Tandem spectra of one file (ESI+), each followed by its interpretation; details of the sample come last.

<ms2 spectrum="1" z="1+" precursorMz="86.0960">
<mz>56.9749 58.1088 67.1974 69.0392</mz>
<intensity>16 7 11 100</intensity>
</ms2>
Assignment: Tentative composition C5H12N+. This scan alone may not settle the call. Much of the strong signal is not assigned to this ion. It comes off at 4.6 min.

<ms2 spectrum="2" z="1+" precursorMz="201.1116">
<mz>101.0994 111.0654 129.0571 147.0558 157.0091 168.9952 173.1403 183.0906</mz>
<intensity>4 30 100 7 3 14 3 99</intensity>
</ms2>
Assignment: Tentative composition C10H17O4+. This scan alone may not settle the call. Much of the strong signal is not assigned to this ion. It comes off at 1.2 min.

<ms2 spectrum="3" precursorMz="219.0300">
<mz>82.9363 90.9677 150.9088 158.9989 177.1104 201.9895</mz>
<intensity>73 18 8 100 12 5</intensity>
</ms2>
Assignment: Reads as inorganic or metal-containing ion. This scan alone may not settle the call. (p = 0.78). It comes off at 1.8 min.

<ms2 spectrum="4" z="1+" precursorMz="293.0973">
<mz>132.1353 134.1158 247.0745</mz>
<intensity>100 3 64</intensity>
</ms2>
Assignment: Tentative composition C10H17N2O8+. Another ion of the same compound would help confirm this. Much of the strong signal is not assigned to this ion. It comes off at 3.7 min.

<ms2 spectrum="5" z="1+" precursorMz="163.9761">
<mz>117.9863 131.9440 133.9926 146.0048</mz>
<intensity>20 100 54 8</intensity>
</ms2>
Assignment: Reads as inorganic or metal-containing ion. This scan alone may not settle the call. (p = 0.69). It comes off at 1.5 min.

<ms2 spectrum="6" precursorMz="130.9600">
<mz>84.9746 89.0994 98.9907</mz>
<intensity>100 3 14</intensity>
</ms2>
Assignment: Reads as inorganic or metal-containing ion. This scan alone may not settle the call. (p = 0.78). It comes off at 1.7 min.

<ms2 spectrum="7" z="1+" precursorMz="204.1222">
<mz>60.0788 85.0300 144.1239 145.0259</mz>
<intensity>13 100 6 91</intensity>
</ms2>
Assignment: Tentative composition C9H18NO4+. This scan alone may not settle the call. Much of the strong signal is not assigned to this ion. It comes off at 2.0 min.

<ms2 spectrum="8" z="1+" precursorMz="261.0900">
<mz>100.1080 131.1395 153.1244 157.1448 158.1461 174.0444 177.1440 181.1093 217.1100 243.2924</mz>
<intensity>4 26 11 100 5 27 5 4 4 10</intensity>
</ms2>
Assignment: Tentative composition C8H18N2NaO4S+. This scan alone may not settle the call. Much of the strong signal is not assigned to this ion. It comes off at 1.9 min.

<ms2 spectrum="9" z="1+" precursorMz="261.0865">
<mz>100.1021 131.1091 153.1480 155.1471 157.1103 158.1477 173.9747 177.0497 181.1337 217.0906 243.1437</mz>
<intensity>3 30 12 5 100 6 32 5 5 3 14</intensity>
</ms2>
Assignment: Likely 4-(2-Hydroxyethyl)-1-piperazineethanesulfonic acid, O=S(=O)(O)CCN1CCN(CCO)CC1 (C8H18N2O4S, [M+Na]+). Class: Diazinanes. This scan alone may not settle the call. (p = 0.88). It comes off at 1.8 min.
Ranked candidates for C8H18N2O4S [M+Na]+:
  4-(2-Hydroxyethyl)-1-piperazineethanesulfonic acid, O=S(=O)(O)CCN1CCN(CCO)CC1 (0.88)
  other (0.12)

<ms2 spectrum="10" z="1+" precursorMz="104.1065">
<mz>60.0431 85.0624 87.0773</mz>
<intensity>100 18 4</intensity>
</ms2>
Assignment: Composition C5H14NO+; not identified further. This scan alone may not settle the call. (p = 0.92). It comes off at 1.9 min.
Peak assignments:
  60.0431 = C2H6NO+ (loss of C3H8)

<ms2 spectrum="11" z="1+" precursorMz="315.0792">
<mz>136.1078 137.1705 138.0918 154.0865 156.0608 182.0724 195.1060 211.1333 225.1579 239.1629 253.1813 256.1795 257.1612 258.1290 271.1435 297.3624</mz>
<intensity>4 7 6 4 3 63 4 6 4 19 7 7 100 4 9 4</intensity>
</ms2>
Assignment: Composition C10H16N2NaO8+; not identified further. This scan alone may not settle the call. Much of the strong signal is not assigned to this ion. It comes off at 3.8 min.

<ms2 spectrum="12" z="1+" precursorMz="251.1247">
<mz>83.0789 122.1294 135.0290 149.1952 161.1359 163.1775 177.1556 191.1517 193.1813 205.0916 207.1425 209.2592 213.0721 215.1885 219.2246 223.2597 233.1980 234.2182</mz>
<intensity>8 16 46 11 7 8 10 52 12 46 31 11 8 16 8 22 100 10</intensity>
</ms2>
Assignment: Tentative composition C12H20NaO4+. Another ion of the same compound would help confirm this. Much of the strong signal is not assigned to this ion. It comes off at 3.0 min.

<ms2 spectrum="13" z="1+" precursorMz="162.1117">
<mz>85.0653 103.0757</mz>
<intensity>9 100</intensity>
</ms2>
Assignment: Composition C7H16NO3+; not identified further. This scan alone may not settle the call. (p = 0.91). It comes off at 1.9 min.
Peak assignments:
  85.0653 = C5H9O+ (loss of C2H7NO2)
  103.0757 = C5H11O2+ (loss of C2H5NO)

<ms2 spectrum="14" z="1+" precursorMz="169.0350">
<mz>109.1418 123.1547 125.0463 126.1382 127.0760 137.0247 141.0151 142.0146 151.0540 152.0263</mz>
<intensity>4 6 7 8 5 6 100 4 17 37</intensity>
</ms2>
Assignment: Tentative composition C5H5N4O3+. This scan alone may not settle the call. Much of the strong signal is not assigned to this ion. It comes off at 3.7 min.

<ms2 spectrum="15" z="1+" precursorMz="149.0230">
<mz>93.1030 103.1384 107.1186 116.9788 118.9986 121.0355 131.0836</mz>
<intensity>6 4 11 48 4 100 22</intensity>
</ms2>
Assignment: Tentative composition C8H5O3+. This scan alone may not settle the call. Much of the strong signal is not assigned to this ion. It comes off at 1.5 min.

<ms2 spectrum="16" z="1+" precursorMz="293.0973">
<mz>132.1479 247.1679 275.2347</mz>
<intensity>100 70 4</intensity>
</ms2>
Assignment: Tentative composition C10H17N2O8+. Another ion of the same compound would help confirm this. Much of the strong signal is not assigned to this ion. It comes off at 4.0 min.

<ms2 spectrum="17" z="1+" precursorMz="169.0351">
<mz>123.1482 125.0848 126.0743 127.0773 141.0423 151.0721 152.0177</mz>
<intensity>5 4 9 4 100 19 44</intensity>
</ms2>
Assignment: Tentative composition C5H5N4O3+. This scan alone may not settle the call. It comes off at 3.3 min.

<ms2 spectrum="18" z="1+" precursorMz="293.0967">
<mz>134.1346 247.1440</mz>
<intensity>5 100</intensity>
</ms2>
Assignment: Composition C10H17N2O8+; not identified further. This scan alone may not settle the call. Much of the strong signal is not assigned to this ion. It comes off at 1.9 min.

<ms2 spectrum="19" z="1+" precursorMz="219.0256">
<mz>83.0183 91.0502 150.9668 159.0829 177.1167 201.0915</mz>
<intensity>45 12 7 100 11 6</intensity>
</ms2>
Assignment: Reads as inorganic or metal-containing ion. This scan alone may not settle the call. (p = 0.78). It comes off at 1.9 min.

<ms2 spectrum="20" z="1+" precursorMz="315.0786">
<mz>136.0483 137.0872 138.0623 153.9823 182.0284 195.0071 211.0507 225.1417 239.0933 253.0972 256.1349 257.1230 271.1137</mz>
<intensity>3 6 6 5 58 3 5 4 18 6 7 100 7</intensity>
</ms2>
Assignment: Tentative composition C10H16N2NaO8+. This scan alone may not settle the call. Much of the strong signal is not assigned to this ion. It comes off at 1.9 min.

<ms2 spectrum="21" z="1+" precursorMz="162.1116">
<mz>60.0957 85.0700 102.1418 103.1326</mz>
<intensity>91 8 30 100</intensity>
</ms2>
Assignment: Tentative composition C7H16NO3+. This scan alone may not settle the call. Much of the strong signal is not assigned to this ion. It comes off at 1.9 min.

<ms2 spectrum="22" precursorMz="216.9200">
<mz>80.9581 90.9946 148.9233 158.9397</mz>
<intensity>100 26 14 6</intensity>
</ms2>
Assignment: Reads as inorganic or metal-containing ion. This scan alone may not settle the call. (p = 0.78). It comes off at 1.8 min.

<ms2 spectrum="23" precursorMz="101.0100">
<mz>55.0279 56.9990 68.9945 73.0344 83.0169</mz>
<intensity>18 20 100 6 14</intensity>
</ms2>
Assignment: Reads as inorganic or metal-containing ion. This scan alone may not settle the call. (p = 0.78). It comes off at 1.6 min.

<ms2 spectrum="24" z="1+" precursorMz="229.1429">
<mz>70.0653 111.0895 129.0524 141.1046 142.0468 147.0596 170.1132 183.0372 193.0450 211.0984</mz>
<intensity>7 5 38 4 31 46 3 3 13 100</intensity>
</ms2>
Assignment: Composition C12H21O4+; not identified further. This scan alone may not settle the call. Much of the strong signal is not assigned to this ion. It comes off at 3.8 min.

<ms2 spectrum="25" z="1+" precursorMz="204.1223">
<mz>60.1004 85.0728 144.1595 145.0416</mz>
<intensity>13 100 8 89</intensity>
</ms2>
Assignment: Composition C9H18NO4+; not identified further. This scan alone may not settle the call. Much of the strong signal is not assigned to this ion. It comes off at 2.0 min.

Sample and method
Source: Homo sapiens
Mass spectrometer: LTQ Orbitrap Velos (Thermo Scientific)
Material: maternal plasma
Dataset: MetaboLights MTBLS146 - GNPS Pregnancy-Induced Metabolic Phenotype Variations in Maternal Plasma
